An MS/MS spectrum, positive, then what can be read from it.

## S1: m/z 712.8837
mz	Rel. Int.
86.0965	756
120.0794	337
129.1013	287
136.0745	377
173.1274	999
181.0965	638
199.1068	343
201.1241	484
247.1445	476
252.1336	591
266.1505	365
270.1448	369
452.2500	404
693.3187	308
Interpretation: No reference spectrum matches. No formula scored well. By mass alone: 86.0965 C5H12N+. RT = 3.7 min

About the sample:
Species: Homo sapiens
Instrument: maXis
Preparation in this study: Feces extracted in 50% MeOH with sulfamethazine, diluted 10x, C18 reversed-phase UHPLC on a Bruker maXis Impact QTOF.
Treatment: with buffer
Material: feces
Clinical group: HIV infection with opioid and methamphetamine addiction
Extract: 50% methanol
Method: C18 RP-UHPLC, Bruker maXis Impact
Title: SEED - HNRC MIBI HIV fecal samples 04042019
